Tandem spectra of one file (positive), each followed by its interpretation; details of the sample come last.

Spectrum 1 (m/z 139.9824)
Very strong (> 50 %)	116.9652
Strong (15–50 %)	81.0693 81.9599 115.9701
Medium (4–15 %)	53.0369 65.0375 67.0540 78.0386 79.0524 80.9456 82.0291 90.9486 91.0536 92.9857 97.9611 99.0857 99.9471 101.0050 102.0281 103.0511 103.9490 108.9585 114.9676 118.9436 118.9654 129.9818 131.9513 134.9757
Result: Unknown. RT = 345 s

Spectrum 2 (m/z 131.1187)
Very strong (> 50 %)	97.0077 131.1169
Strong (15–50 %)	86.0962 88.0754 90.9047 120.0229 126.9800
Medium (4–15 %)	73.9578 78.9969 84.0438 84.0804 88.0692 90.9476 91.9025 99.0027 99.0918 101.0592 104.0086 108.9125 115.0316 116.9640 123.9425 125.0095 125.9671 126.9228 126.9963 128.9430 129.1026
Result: Small ions: 129.1026 C6H13N2O+, 99.0918 C5H11N2+, 88.0754 C4H10NO+, 86.0962 C5H12N+, 84.0804 C5H10N+. Possible markers: 86.0962 (leucine or isoleucine immonium). RT = 347 s

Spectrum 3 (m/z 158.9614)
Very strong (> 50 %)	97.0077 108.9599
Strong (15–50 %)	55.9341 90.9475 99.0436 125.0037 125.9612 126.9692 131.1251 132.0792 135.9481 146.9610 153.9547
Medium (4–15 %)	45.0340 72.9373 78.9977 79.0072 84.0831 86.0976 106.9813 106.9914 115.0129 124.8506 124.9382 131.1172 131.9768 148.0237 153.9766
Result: Likely inorganic or metal-containing ion. RT = 347 s

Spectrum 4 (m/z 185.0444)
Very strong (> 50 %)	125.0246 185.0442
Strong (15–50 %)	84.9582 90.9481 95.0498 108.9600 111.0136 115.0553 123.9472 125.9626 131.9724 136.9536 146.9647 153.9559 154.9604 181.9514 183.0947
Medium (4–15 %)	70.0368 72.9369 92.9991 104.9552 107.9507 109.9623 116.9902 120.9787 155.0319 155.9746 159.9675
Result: Tentative composition C8H9O5+. Much of the strong signal is not assigned to this ion. RT = 347 s

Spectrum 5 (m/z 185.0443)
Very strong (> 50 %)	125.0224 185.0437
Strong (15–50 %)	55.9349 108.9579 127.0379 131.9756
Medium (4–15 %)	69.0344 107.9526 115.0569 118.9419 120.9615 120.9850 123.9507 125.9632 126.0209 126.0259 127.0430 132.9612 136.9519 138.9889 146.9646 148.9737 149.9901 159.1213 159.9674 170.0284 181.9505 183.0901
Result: C8H9O5+; most likely C8H8O5 as [M+H]+. No structure assigned. RT = 349 s

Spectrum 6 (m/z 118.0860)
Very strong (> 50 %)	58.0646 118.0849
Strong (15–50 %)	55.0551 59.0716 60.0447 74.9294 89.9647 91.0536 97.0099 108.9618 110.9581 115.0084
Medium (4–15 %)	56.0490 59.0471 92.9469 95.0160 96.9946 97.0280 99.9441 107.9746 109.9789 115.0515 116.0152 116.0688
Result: The ion is C5H12NO2+. RT = 350 s

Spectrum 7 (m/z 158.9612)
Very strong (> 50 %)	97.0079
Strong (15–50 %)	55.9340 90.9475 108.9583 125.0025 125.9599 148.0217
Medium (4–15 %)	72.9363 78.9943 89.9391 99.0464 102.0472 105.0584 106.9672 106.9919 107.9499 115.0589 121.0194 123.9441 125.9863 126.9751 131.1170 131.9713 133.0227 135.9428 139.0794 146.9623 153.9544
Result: Likely inorganic or metal-containing ion. RT = 350 s

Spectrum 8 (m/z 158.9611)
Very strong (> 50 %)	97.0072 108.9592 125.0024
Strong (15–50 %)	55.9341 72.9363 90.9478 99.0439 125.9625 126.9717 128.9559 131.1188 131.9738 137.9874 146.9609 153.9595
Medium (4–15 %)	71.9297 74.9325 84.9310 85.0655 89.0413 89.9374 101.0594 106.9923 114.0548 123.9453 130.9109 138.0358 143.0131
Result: Likely inorganic or metal-containing ion. RT = 351 s

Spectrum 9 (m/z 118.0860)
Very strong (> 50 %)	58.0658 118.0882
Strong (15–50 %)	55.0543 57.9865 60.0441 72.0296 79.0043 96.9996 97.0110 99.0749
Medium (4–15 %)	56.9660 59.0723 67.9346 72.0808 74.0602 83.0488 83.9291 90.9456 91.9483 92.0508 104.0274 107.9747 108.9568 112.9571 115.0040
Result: Mass differences fit C2H4O2 to 58.0658. Small ions: 74.0602 C3H8NO+, 72.0808 C4H10N+, 60.0441 C2H6NO+, 58.0658 C3H8N+, 55.0543 C4H7+. Formula candidates: C5H12NO2+ (31% of fragment height). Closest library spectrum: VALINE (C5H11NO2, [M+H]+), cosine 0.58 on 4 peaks; too weak to name it. RT = 351 s

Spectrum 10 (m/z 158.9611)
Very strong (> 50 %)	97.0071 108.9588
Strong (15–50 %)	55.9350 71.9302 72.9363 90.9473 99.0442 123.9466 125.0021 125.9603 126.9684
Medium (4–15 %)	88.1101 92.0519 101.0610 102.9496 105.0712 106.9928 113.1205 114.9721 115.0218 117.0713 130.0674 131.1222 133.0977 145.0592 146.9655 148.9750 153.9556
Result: Likely inorganic or metal-containing ion. RT = 358 s

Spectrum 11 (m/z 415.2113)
Very strong (> 50 %)	219.0992 [C11H16NaO3+]
Strong (15–50 %)	237.1090 [C11H18NaO4+]
Medium (4–15 %)	220.1011
Result: Tentatively Loliolide, CC1(C)CC(O)CC2(C)OC(=O)C=C12 (C11H16O3, [2M+Na]+). This ion alone may not settle the call. RT = 358 s

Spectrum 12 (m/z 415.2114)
Very strong (> 50 %)	219.0986 [C11H16NaO3+]
Strong (15–50 %)	220.1028 237.1068
Medium (4–15 %)	237.1197
Result: Tentatively Loliolide, CC1(C)CC(O)CC2(C)OC(=O)C=C12 (C11H16O3, [2M+Na]+). This ion alone may not settle the call. RT = 358 s

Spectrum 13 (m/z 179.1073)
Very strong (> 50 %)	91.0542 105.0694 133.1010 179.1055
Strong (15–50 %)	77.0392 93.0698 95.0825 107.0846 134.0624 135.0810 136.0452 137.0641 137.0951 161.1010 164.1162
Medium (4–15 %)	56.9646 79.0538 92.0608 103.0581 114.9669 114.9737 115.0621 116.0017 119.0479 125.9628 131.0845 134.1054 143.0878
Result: Mass differences fit CH2O2 to 133.1010. Formula candidates: C11H15O2+ (52% of fragment height). If C11H15O2+: peaks explained: 137.0951 C9H13O+, 135.0810 C9H11O+, 133.1010 C10H13+, 131.0845 C10H11+, 107.0846 C8H11+, 105.0694 C8H9+, 93.0698 C7H9+, 91.0542 C7H7+, 79.0538 C6H7+, 77.0392 C6H5+. RT = 359 s

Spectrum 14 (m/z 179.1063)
Very strong (> 50 %)	91.0546 [C7H7+ (C4H8O2 lost)] 105.0702 [C8H9+ (C3H6O2 lost)] 133.1005 [C10H13+ (CH2O2 lost)]
Strong (15–50 %)	56.9650 93.0697 [C7H9+ (C4H6O2 lost)] 95.0484 [C6H7O+ (C5H8O lost)] 107.0876 119.0856 [C9H11+ (C2H4O2 lost)] 134.0157 161.0947 179.1075 [C11H15O2+ precursor]
Medium (4–15 %)	53.0411 77.0365 79.0559 97.9905 103.0553 109.1007 [C8H13+ (C3H2O2 lost)] 115.0573 116.0031 117.0698 [C9H9+ (C2H6O2 lost)] 119.0491 [C8H7O+ (C3H8O lost)] 121.0663 131.0819 132.0611 134.0573 137.0612 146.9654 154.9688
Result: C11H15O2+; most likely C11H14O2 as [M+H]+. No structure assigned. RT = 360 s

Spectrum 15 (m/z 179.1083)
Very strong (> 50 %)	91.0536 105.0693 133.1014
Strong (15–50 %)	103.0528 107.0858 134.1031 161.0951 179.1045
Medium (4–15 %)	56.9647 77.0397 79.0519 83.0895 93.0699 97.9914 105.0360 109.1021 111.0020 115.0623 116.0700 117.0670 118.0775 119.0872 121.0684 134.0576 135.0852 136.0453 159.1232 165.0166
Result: Small ions: 133.1014 C10H13+, 109.1021 C8H13+, 107.0858 C8H11+, 93.0699 C7H9+. RT = 360 s

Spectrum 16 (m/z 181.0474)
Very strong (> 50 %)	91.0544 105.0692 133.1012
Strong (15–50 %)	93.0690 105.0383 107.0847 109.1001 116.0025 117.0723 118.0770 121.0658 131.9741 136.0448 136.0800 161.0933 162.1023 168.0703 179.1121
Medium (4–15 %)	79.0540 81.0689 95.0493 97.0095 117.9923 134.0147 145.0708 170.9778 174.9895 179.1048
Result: Tentative composition C7H10NaO4+. This ion alone may not settle the call. Much of the strong signal is not assigned to this ion. RT = 361 s

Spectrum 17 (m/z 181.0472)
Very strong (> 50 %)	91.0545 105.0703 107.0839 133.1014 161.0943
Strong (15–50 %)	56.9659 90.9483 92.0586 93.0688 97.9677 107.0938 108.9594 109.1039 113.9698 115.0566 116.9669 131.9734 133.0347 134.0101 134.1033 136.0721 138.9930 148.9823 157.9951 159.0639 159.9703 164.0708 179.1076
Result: Tentative composition C7H10NaO4+. This ion alone may not settle the call. Much of the strong signal is not assigned to this ion. RT = 363 s

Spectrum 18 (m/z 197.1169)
Very strong (> 50 %)	91.0540 [C7H7+] 105.0694 [C8H9+ (C3H8O3 lost)] 133.1029 179.1074 [C11H15O2+ (H2O lost)]
Strong (15–50 %)	79.0542 [C6H7+] 93.0711 107.0860 [C8H11+ (C3H6O3 lost)] 109.0643 [C7H9O+ (C4H8O2 lost)] 109.1036 135.1169 [C10H15+ (CH2O3 lost)] 146.9621 153.9555 161.0942 161.1035 197.1158 [C11H17O3+ precursor]
Medium (4–15 %)	55.0532 [C4H7+] 80.0612 95.0499 [C6H7O+] 97.0071 103.0541 [C8H7+ (C3H10O3 lost)] 108.9599 117.0735 121.0637 [C8H9O+ (C3H8O2 lost)] 123.0465 135.0817 135.1261 151.1122 [C10H15O+ (CH2O2 lost)] 176.9699
Result: [M+H]+ of C11H16O3, probably Loliolide, CC1(C)CC(O)CC2(C)OC(=O)C=C12. RT = 366 s.
Chance of each structure for C11H16O3 [M+H]+: Loliolide, CC1(C)CC(O)CC2(C)OC(=O)C=C12 (0.82) | not listed (0.18)

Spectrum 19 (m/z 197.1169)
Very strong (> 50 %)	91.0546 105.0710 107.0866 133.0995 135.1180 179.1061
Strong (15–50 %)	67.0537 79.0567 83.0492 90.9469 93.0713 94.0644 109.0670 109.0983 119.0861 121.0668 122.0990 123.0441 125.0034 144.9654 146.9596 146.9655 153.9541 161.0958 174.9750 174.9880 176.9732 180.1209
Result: The ion is C11H17O3+. A better scan would help confirm this. RT = 367 s

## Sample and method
Organism: Dictyotales
Instrument: UHPLC-ESI-MS qTof
Preparation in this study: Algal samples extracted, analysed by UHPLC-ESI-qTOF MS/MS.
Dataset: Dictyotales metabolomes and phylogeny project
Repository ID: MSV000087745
